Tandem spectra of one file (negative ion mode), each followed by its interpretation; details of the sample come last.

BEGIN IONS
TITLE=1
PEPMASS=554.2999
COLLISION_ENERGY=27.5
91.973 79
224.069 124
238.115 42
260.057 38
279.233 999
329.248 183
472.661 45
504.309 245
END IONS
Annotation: A weak lead: LPC 18:2, C26H50NO7P, [M+Cl]-. Elutes at 161 s.
Assigned peaks: 279.233 C18H31O2-

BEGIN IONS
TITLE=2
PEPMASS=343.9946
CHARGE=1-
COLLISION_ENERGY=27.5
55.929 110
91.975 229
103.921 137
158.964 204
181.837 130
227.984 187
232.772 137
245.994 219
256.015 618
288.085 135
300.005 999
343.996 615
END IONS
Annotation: Precursor loses CO2 to 300.005. Candidate ion formulas, none certain: C8H12NO10P2- (score 0.59, explains 67%). Top candidate: [M-H]- of C8H13NO10P2. If C8H12NO10P2-: peaks explained: 300.005 C7H12NO8P2-, 256.015 C6H12NO6P2-, 245.994 C4H10NO7P2-, 227.984 C4H8NO6P2-. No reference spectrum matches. Elutes at 143 s.

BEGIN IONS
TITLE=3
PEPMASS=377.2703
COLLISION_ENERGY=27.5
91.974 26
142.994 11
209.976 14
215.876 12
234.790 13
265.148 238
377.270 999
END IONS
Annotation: Candidate ion formulas, none certain: C24H33N4- (score 0.14, explains 44%). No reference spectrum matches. Elutes at 120 s.

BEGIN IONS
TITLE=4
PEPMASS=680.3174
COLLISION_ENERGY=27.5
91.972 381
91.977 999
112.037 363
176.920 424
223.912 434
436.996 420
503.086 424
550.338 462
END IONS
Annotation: Composition C32H52NNaO11P-; not identified further. Another ion of the same compound would help confirm this. Some main peaks are unassigned, so the spectrum may be mixed. Elutes at 150 s.

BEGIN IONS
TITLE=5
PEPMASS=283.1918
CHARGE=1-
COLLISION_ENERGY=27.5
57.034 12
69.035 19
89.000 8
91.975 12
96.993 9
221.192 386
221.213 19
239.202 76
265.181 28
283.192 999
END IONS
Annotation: C16H27O4-; most likely C16H28O4 as [M-H]-. No structure assigned. Elutes at 117 s.
Assigned peaks: 69.035 C4H5O- | 221.192 C15H25O- (loss of CH2O3) | 239.202 C15H27O2- (loss of CO2) | 265.181 C16H25O3- (loss of H2O) | 283.192 precursor

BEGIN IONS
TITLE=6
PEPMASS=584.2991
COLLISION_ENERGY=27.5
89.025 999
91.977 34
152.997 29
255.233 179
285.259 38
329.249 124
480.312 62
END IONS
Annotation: Candidate ion formulas, none certain: C29H47NO9P- (score 0.80, explains 91%). Top candidate: [M-H]- of C29H48NO9P. If C29H47NO9P-: peaks explained: 329.249 C22H33O2-, 255.233 C16H31O2-, 89.025 C3H5O3-. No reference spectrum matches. The spectrum may be mixed. Elutes at 181 s.

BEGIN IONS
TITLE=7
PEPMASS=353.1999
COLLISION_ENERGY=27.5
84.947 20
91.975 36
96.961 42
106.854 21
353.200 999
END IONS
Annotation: Tentative composition C16H33O6S-. Another ion of the same compound would help confirm this. Elutes at 144 s.
Assigned peaks: 96.961 HO4S- | 353.200 precursor

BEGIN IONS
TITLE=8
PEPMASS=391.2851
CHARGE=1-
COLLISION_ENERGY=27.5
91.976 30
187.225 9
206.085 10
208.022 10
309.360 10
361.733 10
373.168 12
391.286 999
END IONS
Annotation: Tentative composition C24H39O4-. Elutes at 143 s.

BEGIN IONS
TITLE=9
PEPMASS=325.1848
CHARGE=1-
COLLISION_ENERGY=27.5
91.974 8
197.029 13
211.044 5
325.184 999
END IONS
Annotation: C18H29O3S-; most likely C18H30O3S as [M-H]-. No structure assigned. Elutes at 127 s.
Assigned peaks: 197.029 C9H9O3S- | 211.044 C10H11O3S- | 325.184 precursor
Possible structures for C18H30O3S [M-H]- (probability): 2-dodecylbenzenesulfonic acid, CCCCCCCCCCCCc1ccccc1S(=O)(=O)O 0.26 | 4-(2,4,6-trimethylnonan-5-yl)benzenesulfonic acid, CCCC(C)C(c1ccc(S(=O)(=O)O)cc1)C(C)CC(C)C 0.06 | 3-dodecylbenzenesulfonic acid, CCCCCCCCCCCCc1cccc(S(=O)(=O)O)c1 0.04 | Dodecylbenzenesulfonic acid, CCCCCCCCCCCCc1ccc(S(=O)(=O)O)cc1 0.04 | 4-(4-methylundecan-4-yl)benzenesulfonic acid, CCCCCCCC(C)(CCC)c1ccc(S(=O)(=O)O)cc1 0.04 | none of these 0.56

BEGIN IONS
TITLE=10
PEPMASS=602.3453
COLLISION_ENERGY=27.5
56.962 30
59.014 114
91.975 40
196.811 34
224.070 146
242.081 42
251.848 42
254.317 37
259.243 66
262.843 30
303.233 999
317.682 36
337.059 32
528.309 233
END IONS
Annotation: Probably LPC 20:4, C28H50NO7P, as [M+CH3COO]-. Elutes at 156 s.
Assigned peaks: 59.014 C2H3O2- | 224.070 C7H15NO5P- | 242.081 C7H17NO6P- | 259.243 C19H31- | 303.233 C20H31O2- | 528.309 C27H47NO7P- (loss of C3H6O2)

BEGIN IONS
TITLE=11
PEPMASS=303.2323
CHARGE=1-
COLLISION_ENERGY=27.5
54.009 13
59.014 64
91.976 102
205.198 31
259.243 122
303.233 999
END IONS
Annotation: C20H31O2-; most likely C20H32O2 as [M-H]-. No structure assigned. Elutes at 155 s.
Assigned peaks: 59.014 C2H3O2- | 205.198 C15H25- (loss of C5H6O2) | 259.243 C19H31- (loss of CO2) | 303.233 precursor

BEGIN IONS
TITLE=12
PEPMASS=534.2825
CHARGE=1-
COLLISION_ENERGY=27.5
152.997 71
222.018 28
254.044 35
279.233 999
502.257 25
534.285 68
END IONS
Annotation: C25H45NO9P-; most likely C25H46NO9P as [M-H]-. No structure assigned. Likely class: Glycerophospholipids. Elutes at 165 s.
Assigned peaks: 152.997 C3H6O5P- | 279.233 C18H31O2- | 534.285 precursor
Possible structures for C25H46NO9P [M-H]- (probability): CCCCCC=CCC=CCCCCCCCC(=O)OCC(O)COP(=O)(O)OCC(N)C(=O)OC (in silico) 0.14 | CCCCCC=CCC=CCCCCCCCC(=O)OC(CO)COP(=O)(O)OCC(N)C(=O)OC (in silico) 0.04 | none of these 0.82

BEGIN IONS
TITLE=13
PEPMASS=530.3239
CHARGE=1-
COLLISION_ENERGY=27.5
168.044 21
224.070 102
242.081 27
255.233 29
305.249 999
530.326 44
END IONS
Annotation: C27H49NO7P-; most likely C27H50NO7P as [M-H]-. No structure assigned. Elutes at 171 s.
Assigned peaks: 224.070 C7H15NO5P- | 305.249 C20H33O2- | 530.326 precursor
Possible structures for C27H50NO7P [M-H]- (probability): CCCCCCCCC=CCC=CCC=CCCCC(=O)OCC(O)COP(=O)(O)OCCN(C)C (in silico) 0.12 | none of these 0.88

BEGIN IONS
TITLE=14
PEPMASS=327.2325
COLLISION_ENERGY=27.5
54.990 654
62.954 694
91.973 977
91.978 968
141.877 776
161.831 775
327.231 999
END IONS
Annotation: Tentative composition C22H31O2-. This scan alone may not settle the call. Some main peaks are unassigned, so the spectrum may be mixed. Elutes at 147 s.

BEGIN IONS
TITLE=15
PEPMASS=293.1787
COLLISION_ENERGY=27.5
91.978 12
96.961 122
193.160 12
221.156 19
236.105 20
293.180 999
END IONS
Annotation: C14H29O4S-; most likely C14H30O4S as [M-H]-. No structure assigned. Elutes at 156 s.
Assigned peaks: 96.961 HO4S- | 193.160 C13H21O- | 221.156 C14H21O2- (loss of H8O2S) | 293.180 precursor
Possible structures for C14H30O4S [M-H]- (probability): Myristyl sulfate, CCCCCCCCCCCCCCOS(=O)(=O)O 0.13 | sodium-tetradecyl-sulfate, CCCCC(CC)CCC(CC(C)C)OS(=O)(=O)O 0.13 | none of these 0.74

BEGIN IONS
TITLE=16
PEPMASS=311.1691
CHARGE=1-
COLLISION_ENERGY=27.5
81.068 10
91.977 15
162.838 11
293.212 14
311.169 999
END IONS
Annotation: Tentative composition C17H27O3S-. This scan alone may not settle the call. Elutes at 122 s.

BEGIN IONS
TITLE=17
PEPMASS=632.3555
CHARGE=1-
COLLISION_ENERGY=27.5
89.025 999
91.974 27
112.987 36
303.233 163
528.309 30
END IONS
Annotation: By mass alone: 89.025 C3H5O3-. Often a marker: 89.025 (lactate); isomers are possible. Candidate ion formulas, none certain: C33H50N3O9- (score 0.08, explains 88%). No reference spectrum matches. Elutes at 155 s.

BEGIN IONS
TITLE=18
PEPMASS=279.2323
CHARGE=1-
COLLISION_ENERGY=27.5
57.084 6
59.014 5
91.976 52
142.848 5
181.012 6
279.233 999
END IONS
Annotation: Composition C18H31O2-; not identified further. Possibly formed in the source. Elutes at 160 s.

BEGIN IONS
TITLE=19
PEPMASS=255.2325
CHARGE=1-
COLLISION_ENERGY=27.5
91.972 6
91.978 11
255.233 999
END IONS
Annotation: Composition C16H31O2-; not identified further. Possibly formed in the source. Elutes at 189 s.

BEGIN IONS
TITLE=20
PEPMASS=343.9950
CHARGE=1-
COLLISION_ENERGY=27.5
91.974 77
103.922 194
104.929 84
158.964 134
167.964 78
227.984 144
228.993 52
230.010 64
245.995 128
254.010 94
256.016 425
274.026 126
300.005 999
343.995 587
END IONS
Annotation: Precursor loses CO2 to 300.005. Candidate ion formulas, none certain: C7H11N3O9PS- (score 0.16, explains 76%). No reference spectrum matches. Elutes at 100 s.

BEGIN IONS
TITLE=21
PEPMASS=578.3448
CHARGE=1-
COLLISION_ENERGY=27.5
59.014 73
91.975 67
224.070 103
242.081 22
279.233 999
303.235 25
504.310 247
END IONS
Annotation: Probably LPC 18:2, C26H50NO7P, as [M+CH3COO]-. Elutes at 162 s.
Assigned peaks: 59.014 C2H3O2- | 224.070 C7H15NO5P- | 279.233 C18H31O2- | 504.310 C25H47NO7P- (loss of C3H6O2)

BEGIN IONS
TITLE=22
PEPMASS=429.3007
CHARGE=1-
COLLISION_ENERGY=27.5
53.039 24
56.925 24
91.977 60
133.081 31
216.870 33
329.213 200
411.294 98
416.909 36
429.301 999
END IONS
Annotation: Tentative composition C27H41O4-. Elutes at 143 s.
Assigned peaks: 53.039 C4H5- | 329.213 C21H29O3- | 411.294 C27H39O3- (loss of H2O) | 429.301 precursor
Possible structures for C27H42O4 [M-H]- (probability): CC(CCCC(C)C1CCC2C3C(O)CC4=CC(=O)CCC4(C)C3CCC12C)C(=O)O 0.11 | CC(C)CC(=O)CC(C)C1CCC2C3=CC(=O)C4CC(O)CCC4(C)C3(O)CCC21C 0.03 | none of these 0.86

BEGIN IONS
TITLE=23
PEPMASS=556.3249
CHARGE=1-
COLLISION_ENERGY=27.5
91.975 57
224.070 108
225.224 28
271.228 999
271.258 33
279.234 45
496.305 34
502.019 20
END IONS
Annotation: A weak lead: LPC 16:0;O, C24H50NO8P, [M+HCOO]-. Elutes at 150 s.
Assigned peaks: 224.070 C7H15NO5P- | 271.228 C16H31O3- | 279.234 C18H31O2-

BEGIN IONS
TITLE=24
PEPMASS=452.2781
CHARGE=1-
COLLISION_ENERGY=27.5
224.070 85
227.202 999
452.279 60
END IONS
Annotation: C21H43NO7P-; most likely C21H44NO7P as [M-H]-. No structure assigned. Elutes at 137 s.
Assigned peaks: 224.070 C7H15NO5P- | 227.202 C14H27O2- | 452.279 precursor
Possible structures for C21H44NO7P [M-H]- (probability): CCCCCCCCCCCCCC(=O)OCC(O)COP(=O)(O)OCCN(C)C 0.30 | none of these 0.70

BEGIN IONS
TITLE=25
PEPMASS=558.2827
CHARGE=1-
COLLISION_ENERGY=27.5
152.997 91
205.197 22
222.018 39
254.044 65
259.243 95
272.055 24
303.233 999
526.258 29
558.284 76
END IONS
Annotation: C27H45NO9P-; most likely C27H46NO9P as [M-H]-. No structure assigned. Elutes at 160 s.
Assigned peaks: 152.997 C3H6O5P- | 254.044 C7H13NO7P- | 259.243 C19H31- | 303.233 C20H31O2- | 558.284 precursor
Possible structures for C27H46NO9P [M-H]- (probability): CCCCCC=CCC=CCC=CCC=CCCCC(=O)OCC(O)COP(=O)(O)OCC(N)C(=O)OC (in silico) 0.08 | CCCCCC=CCC=CCC=CCC=CCCCC(=O)OC(CO)COP(=O)(O)OCC(N)C(=O)OC (in silico) 0.07 | none of these 0.85

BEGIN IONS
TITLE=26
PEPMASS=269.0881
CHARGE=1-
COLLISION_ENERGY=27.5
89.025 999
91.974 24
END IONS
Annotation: Tentative composition C9H17O9-. Elutes at 103 s.
Assigned peaks: 89.025 C3H5O3-

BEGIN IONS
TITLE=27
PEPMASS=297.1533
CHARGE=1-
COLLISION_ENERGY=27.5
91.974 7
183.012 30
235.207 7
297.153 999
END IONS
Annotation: Tentative composition C16H25O3S-. Elutes at 120 s.
Assigned peaks: 183.012 C8H7O3S- | 297.153 precursor
Possible structures for C16H26O3S [M-H]- (probability): 4-decan-3-ylbenzenesulfonic acid, CCCCCCCC(CC)c1ccc(S(=O)(=O)O)cc1 0.12 | none of these 0.88

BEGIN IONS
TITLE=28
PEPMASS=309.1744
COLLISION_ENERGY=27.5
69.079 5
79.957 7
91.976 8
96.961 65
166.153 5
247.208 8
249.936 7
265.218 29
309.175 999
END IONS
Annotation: C14H29O5S-; most likely C14H30O5S as [M-H]-. No structure assigned. Likely class: Organic sulfuric acids and derivatives. Elutes at 131 s.
Assigned peaks: 96.961 HO4S- | 309.175 precursor
Possible structures for C14H30O5S [M-H]- (probability): C12-ae1s (tentative), CCCCCCCCCCCCOCCOS(=O)(=O)O 0.10 | O=S(=O)(O)OCCCCCCCCCCCCCCO (in silico) 0.10 | 2-hydroxytetradecyl hydrogen sulfate, CCCCCCCCCCCCC(O)COS(=O)(=O)O 0.08 | none of these 0.72

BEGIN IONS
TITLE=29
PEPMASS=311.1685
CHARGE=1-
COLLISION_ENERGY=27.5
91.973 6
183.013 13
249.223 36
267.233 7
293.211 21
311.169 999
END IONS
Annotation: C17H27O3S-; most likely C17H28O3S as [M-H]-. No structure assigned. Elutes at 143 s.

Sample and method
Organism or sample type: Mus musculus
MS platform: Thermo Q Exactive Orbitrap
Treatment: vehicle
Medium: high-fat diet
Material: blood plasma
Sample: chromatography: Reversed phase; Thermo Acclaim C30 (150 x 2.1mm,3um)
Data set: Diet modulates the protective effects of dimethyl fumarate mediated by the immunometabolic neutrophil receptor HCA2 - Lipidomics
